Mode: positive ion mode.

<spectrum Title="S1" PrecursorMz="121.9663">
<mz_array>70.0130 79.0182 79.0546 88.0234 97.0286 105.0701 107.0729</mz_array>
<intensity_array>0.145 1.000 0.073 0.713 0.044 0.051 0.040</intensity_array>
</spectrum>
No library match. No confident formula. Observed at 15.5 min.

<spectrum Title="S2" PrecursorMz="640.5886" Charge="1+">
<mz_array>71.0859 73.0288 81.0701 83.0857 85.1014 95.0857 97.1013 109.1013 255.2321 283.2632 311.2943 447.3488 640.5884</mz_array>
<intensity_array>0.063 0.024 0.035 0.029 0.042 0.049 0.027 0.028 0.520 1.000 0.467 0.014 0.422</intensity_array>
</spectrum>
Best ion formula, uncertain: C39H78NO5+. Observed at 13.6 min.
Peak formulas, by exact mass: 640.5884: precursor; 311.2943: C20H39O2+; 283.2632: C18H35O2+; 255.2321: C16H31O2+; 95.0857: C7H11+; 85.1014: C6H13+; 71.0859: C5H11+

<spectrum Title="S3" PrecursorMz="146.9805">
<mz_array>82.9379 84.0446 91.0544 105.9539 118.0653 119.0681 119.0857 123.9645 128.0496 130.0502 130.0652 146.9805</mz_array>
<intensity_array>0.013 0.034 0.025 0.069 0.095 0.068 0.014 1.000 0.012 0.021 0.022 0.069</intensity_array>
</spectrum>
Reads as inorganic or metal-containing ion. Observed at 13.9 min.

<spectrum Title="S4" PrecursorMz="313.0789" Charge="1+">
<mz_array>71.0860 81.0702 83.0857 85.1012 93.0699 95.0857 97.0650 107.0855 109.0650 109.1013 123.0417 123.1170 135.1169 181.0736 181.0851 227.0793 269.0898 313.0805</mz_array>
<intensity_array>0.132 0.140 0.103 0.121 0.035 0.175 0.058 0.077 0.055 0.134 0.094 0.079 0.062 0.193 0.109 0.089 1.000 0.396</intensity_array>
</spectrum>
[M+Na]+ of C14H14N2O5; best candidate, uncertain: Malonyltryptophan, O=C(O)CC(=O)NC(Cc1c[nH]c2ccccc12)C(=O)O. This ion alone may not settle the call. Observed at 13.7 min.
Peak formulas, by exact mass: 313.0805: precursor; 269.0898: C13H14N2NaO3+ loss of CO2; 227.0793: C11H12N2NaO2+ loss of C3H2O3; 181.0736: C10H10N2Na+; 123.0417: C5H8NaO2+; 109.0650: C7H9O+; 107.0855: C8H11+; 97.0650: C6H9O+; 95.0857: C7H11+; 83.0857: C6H11+; 81.0702: C6H9+

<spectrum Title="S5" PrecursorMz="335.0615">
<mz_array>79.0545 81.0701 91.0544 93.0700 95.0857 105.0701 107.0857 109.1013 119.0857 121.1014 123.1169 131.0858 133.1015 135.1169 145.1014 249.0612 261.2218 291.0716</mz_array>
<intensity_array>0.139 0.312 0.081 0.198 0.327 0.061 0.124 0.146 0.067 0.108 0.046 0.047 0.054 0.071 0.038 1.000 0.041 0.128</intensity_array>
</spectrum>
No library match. Candidate ion formulas, none certain: C12H15O11+ 0.65; C16H16ClN2O2S+ 0.30. If C12H15O11+: fragments: 291.0716 C11H15O9+, 249.0612 C9H13O8+, 107.0857 C8H11+, 105.0701 C8H9+, 95.0857 C7H11+, 93.0700 C7H9+, 91.0544 C7H7+, 81.0701 C6H9+, 79.0545 C6H7+. Losses from the precursor: CO2 to 291.0716, C3H2O3 to 249.0612. Observed at 13.7 min.

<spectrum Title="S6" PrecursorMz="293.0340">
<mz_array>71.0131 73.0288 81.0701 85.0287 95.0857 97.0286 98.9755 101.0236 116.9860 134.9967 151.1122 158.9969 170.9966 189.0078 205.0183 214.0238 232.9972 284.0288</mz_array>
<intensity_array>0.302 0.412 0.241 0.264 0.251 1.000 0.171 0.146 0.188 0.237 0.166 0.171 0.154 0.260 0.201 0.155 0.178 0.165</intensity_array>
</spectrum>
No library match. Candidate ion formulas, none certain: C10H15O6P2+ 0.29. Small ions: 101.0236 C4H5O3+, 97.0286 C5H5O2+, 95.0857 C7H11+, 85.0287 C4H5O2+, 81.0701 C6H9+, 73.0288 C3H5O2+, 71.0131 C3H3O2+. Observed at 15.6 min.

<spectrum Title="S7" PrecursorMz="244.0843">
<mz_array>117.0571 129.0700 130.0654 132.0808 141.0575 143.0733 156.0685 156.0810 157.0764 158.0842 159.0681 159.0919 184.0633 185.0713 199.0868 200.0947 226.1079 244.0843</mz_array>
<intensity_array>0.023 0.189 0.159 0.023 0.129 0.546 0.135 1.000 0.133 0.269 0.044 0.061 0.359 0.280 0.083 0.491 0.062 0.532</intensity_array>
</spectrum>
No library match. No confident formula. Losses from the precursor: CO2 to 200.0947, C2H4O2 to 184.0633, C3H2O3 to 158.0842. Observed at 14.0 min.

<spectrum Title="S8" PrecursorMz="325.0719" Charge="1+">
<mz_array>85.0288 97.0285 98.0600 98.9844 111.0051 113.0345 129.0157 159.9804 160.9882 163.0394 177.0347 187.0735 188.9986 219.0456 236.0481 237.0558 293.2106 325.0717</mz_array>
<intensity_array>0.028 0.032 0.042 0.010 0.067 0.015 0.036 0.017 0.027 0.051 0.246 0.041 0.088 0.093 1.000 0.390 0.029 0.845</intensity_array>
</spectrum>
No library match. Candidate ion formulas, none certain: C13H18NaO6S+ 0.10. Observed at 15.6 min.

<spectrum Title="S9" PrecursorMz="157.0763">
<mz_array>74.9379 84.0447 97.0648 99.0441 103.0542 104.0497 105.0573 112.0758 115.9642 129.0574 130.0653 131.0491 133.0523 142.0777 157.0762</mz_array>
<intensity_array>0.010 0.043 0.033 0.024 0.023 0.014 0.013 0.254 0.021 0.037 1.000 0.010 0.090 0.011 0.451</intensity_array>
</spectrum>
Best ion formula, uncertain: C10H9N2+. Observed at 14.2 min.
Chance of each structure for C10H8N2 [M+H]+: quinolin-4-ylmethanimine, N=Cc1ccnc2ccccc12, p=0.09; 3-(isocyanomethyl)-1H-indole, [C-]#[N+]Cc1c[nH]c2ccccc12, p=0.03; not listed, p=0.88
Peak formulas, by exact mass: 157.0762: precursor; 130.0653: C9H8N+ loss of HCN

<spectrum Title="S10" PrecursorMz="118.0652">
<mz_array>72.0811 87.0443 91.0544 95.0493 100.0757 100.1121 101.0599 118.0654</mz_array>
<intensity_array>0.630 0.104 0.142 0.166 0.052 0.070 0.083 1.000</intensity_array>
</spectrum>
Best ion formula, uncertain: C8H8N+. Possibly formed in the source. Observed at 13.9 min.

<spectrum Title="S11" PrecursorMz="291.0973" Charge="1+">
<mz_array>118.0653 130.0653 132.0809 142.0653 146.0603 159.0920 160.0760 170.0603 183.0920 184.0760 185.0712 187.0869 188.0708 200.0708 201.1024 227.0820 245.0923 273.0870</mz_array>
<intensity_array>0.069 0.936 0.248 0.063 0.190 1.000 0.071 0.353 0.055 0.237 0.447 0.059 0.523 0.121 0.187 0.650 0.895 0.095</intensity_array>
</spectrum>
[M+H]+ of C14H14N2O5; best candidate, uncertain: Malonyltryptophan, O=C(O)CC(=O)NC(Cc1c[nH]c2ccccc12)C(=O)O. Observed at 14.4 min.
Chance of each structure for C14H14N2O5 [M+H]+: Malonyltryptophan, O=C(O)CC(=O)NC(Cc1c[nH]c2ccccc12)C(=O)O, p=0.52; not listed, p=0.48
Peak formulas, by exact mass: 273.0870: C14H13N2O4+ loss of H2O; 245.0923: C13H13N2O3+ loss of CH2O2; 227.0820: C13H11N2O2+ loss of CH2O2 + H2O; 201.1024: C12H13N2O+ loss of C2H2O4; 200.0708: C12H10NO2+ loss of C2H5NO3; 188.0708: C11H10NO2+; 187.0869: C11H11N2O+; 185.0712: C11H9N2O+; 184.0760: C12H10NO+; 183.0920: C12H11N2+; 170.0603: C11H8NO+; 160.0760: C10H10NO+; 159.0920: C10H11N2+; 146.0603: C9H8NO+; 142.0653: C10H8N+; 132.0809: C9H10N+; 130.0653: C9H8N+; 118.0653: C8H8N+

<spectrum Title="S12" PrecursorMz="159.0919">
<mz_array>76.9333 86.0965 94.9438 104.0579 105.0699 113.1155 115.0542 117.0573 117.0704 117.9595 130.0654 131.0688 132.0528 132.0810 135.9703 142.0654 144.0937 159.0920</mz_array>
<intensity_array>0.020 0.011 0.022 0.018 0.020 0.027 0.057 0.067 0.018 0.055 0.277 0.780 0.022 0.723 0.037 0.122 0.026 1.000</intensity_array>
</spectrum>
C10H11N2+; most likely C10H10N2 as [M+H]+. No structure assigned. Observed at 13.8 min.
Chance of each structure for C10H10N2 [M+H]+: 1,2,3,4-tetrahydropyrrolo[2,3-b]indole, c1ccc2c3c([nH]c2c1)NCC3, p=0.07; 2-(1H-indol-3-yl)ethanimine, N=CCc1c[nH]c2ccccc12, p=0.06; 1,2,3,4-tetrahydropyrrolo[3,4-b]indole, c1ccc2c3c([nH]c2c1)CNC3, p=0.04; not listed, p=0.83
Peak formulas, by exact mass: 159.0920: precursor; 142.0654: C10H8N+ loss of NH3; 132.0810: C9H10N+ loss of HCN; 130.0654: C9H8N+ loss of CH3N; 115.0542: C9H7+ loss of CH4N2

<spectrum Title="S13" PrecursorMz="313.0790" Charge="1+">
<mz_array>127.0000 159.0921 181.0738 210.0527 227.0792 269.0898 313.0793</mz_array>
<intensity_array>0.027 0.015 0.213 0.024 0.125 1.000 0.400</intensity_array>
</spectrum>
Likely Malonyltryptophan, O=C(O)CC(=O)NC(Cc1c[nH]c2ccccc12)C(=O)O or a close isomer (C14H14N2O5, [M+Na]+). Class: Carboxylic acids and derivatives. Observed at 14.4 min.
Chance of each structure for C14H14N2O5 [M+Na]+: Malonyltryptophan, O=C(O)CC(=O)NC(Cc1c[nH]c2ccccc12)C(=O)O, p=0.47; not listed, p=0.53
Peak formulas, by exact mass: 313.0793: precursor; 269.0898: C13H14N2NaO3+ loss of CO2; 227.0792: C11H12N2NaO2+ loss of C3H2O3; 181.0738: C10H10N2Na+

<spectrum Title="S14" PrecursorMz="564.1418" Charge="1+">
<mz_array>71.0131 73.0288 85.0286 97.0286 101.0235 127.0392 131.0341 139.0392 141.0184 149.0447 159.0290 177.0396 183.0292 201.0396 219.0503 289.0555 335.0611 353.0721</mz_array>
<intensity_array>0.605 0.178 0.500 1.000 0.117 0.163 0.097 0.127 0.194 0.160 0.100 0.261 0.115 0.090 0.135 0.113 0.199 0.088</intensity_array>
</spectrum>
Likely Trigalacturonic acid, O=C(O)C1OC(OC2C(C(=O)O)OC(OC3C(C(=O)O)OC(O)C(O)C3O)C(O)C2O)C(O)C(O)C1O or a close isomer (C18H26O19, [M+NH4]+). Observed at 15.6 min.
Chance of each structure for C18H26O19 [M+NH4]+: Trigalacturonic acid, O=C(O)C1OC(OC2C(C(=O)O)OC(OC3C(C(=O)O)OC(O)C(O)C3O)C(O)C2O)C(O)C(O)C1O, p=0.22; O=CC(O)C(O)C(OC1OC(C(=O)O)C(OC2OC(C(=O)O)C(O)C(O)C2O)C(O)C1O)C(O)C(=O)O, p=0.04; not listed, p=0.74
Peak formulas, by exact mass: 353.0721: C12H17O12+; 335.0611: C12H15O11+; 289.0555: C11H13O9+; 219.0503: C8H11O7+; 201.0396: C8H9O6+; 183.0292: C8H7O5+; 177.0396: C6H9O6+; 159.0290: C6H7O5+; 149.0447: C5H9O5+; 141.0184: C6H5O4+; 139.0392: C7H7O3+; 131.0341: C5H7O4+; 127.0392: C6H7O3+; 101.0235: C4H5O3+; 97.0286: C5H5O2+; 85.0286: C4H5O2+; 73.0288: C3H5O2+; 71.0131: C3H3O2+

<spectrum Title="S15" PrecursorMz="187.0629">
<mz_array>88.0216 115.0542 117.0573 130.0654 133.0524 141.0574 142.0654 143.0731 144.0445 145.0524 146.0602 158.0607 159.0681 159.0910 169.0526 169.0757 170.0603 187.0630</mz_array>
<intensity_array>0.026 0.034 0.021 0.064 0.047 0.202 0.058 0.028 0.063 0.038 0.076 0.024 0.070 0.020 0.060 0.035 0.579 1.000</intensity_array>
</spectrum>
Reads as calcium adduct ion (CaC5H13N3O2+). Observed at 14.0 min.

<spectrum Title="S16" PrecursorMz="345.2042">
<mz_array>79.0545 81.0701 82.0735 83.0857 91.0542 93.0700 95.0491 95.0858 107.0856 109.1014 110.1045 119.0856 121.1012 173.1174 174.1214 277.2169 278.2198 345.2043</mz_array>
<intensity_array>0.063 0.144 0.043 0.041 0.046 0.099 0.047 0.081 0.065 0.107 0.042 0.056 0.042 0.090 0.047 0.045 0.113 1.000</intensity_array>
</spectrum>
Best ion formula, uncertain: C19H30NaO4+. Observed at 12.5 min.
Peak formulas, by exact mass: 345.2043: precursor; 277.2169: C18H29O2+ loss of CHNaO2; 173.1174: C9H17O3+; 121.1012: C9H13+; 119.0856: C9H11+; 109.1014: C8H13+; 107.0856: C8H11+; 95.0858: C7H11+; 95.0491: C6H7O+; 93.0700: C7H9+; 91.0542: C7H7+; 83.0857: C6H11+; 81.0701: C6H9+; 79.0545: C6H7+

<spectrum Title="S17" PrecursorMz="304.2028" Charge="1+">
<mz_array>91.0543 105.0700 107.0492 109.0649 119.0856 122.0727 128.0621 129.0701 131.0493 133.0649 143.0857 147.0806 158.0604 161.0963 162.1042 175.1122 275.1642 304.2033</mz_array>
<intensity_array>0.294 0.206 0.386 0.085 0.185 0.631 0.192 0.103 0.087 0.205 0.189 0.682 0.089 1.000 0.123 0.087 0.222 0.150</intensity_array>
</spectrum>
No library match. Candidate ion formulas, none certain: C17H26N3O2+ 0.15. Small ions: 143.0857 C11H11+, 129.0701 C10H9+, 119.0856 C9H11+, 109.0649 C7H9O+, 107.0492 C7H7O+, 105.0700 C8H9+, 91.0543 C7H7+. Observed at 13.9 min.

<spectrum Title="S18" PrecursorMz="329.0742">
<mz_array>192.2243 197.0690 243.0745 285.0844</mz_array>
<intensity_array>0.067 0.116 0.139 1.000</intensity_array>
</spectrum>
Best ion formula, uncertain: C14H14N2NaO6+. Observed at 14.4 min.
Peak formulas, by exact mass: 285.0844: C13H14N2NaO4+ loss of CO2; 243.0745: C11H12N2NaO3+ loss of C3H2O3; 197.0690: C10H10N2NaO+

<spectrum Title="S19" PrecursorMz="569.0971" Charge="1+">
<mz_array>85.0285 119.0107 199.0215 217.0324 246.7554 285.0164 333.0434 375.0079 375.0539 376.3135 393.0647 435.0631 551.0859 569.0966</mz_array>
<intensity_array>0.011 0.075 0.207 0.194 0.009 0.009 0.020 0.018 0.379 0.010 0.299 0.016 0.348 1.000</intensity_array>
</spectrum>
[M+Na]+ of C18H26O19; a weak lead is Trigalacturonic acid, O=C(O)C1OC(OC2C(C(=O)O)OC(OC3C(C(=O)O)OC(O)C(O)C3O)C(O)C2O)C(O)C(O)C1O or something close to it. Observed at 15.6 min.
Chance of each structure for C18H26O19 [M+Na]+: Trigalacturonic acid, O=C(O)C1OC(OC2C(C(=O)O)OC(OC3C(C(=O)O)OC(O)C(O)C3O)C(O)C2O)C(O)C(O)C1O, p=0.65; O=CC(O)C(O)C(OC1OC(C(=O)O)C(OC2OC(C(=O)O)C(O)C(O)C2O)C(O)C1O)C(O)C(=O)O, p=0.07; not listed, p=0.28
Peak formulas, by exact mass: 569.0966: precursor; 551.0859: C18H24NaO18+ loss of H2O; 435.0631: C12H19O17+; 393.0647: C12H18NaO13+; 375.0539: C12H16NaO12+; 333.0434: C10H14NaO11+; 217.0324: C6H10NaO7+; 199.0215: C6H8NaO6+; 119.0107: C5H4NaO2+

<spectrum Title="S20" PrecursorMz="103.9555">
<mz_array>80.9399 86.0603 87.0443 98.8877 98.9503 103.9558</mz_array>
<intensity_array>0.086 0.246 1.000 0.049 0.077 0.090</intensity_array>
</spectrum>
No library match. No confident formula. Observed at 15.3 min.

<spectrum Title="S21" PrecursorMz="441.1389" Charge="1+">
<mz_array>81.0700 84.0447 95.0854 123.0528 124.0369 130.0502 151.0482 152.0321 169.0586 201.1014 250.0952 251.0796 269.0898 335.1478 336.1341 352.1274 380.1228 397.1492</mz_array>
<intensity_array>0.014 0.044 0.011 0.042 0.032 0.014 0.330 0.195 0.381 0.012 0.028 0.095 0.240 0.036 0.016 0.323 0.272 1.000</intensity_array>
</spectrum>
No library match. Candidate ion formulas, none certain: C17H27N2NaO8P+ 0.14. Losses from the precursor: CO2 to 397.1492. Observed at 15.5 min.

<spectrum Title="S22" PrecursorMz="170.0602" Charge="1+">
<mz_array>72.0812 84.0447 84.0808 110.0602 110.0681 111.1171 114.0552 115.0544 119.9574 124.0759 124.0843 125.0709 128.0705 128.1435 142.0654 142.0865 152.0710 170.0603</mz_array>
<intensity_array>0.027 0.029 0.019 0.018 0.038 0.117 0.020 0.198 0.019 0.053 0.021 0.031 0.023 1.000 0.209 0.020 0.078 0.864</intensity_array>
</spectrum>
Best ion formula, uncertain: C11H8NO+. Observed at 13.9 min.

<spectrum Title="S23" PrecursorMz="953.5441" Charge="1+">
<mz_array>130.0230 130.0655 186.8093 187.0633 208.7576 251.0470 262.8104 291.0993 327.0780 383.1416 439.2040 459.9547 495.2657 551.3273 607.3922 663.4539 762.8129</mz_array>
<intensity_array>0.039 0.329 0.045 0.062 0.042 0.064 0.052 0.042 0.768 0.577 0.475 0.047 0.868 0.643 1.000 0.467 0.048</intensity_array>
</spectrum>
Best ion formula, uncertain: C56H74N4NaO8+. This ion alone may not settle the call. Observed at 14.5 min.
Peak formulas, by exact mass: 130.0655: C9H8N+

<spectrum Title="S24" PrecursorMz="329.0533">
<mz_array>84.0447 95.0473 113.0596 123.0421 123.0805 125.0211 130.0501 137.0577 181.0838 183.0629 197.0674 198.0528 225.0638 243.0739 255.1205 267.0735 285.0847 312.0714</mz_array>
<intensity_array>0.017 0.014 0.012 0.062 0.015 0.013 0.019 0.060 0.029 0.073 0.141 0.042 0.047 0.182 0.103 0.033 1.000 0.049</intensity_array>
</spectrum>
Best ion formula, uncertain: C14H14KN2O5+. This ion alone may not settle the call. Much of the strong signal is not assigned to this ion. Observed at 13.8 min.

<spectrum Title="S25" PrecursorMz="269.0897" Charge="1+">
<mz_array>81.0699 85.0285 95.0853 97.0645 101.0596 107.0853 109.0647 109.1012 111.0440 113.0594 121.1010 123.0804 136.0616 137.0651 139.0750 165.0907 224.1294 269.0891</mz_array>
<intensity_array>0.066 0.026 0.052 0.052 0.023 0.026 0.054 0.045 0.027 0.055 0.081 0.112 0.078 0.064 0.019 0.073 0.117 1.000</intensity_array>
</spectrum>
Composition C13H14N2NaO3+; not identified further. Class: Carboxylic acids and derivatives. Possibly formed in the source. Observed at 13.8 min.
Peak formulas, by exact mass: 269.0891: precursor; 165.0907: C10H13O2+; 139.0750: C8H11O2+; 123.0804: C8H11O+; 121.1010: C9H13+; 113.0594: C6H9O2+; 111.0440: C6H7O2+; 109.0647: C7H9O+; 107.0853: C8H11+; 101.0596: C5H9O2+; 97.0645: C6H9O+; 95.0853: C7H11+; 85.0285: C4H5O2+; 81.0699: C6H9+

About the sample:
Organism or sample type: Solanum lycopersicum
Mass spectrometer: Q Exactive
Preparation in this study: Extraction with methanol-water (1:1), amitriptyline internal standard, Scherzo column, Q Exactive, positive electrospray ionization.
Material: Mesocarp
Method: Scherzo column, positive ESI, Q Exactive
Extract: methanol-water (1:1)
Study: Tomato Endophyte Positive Mode
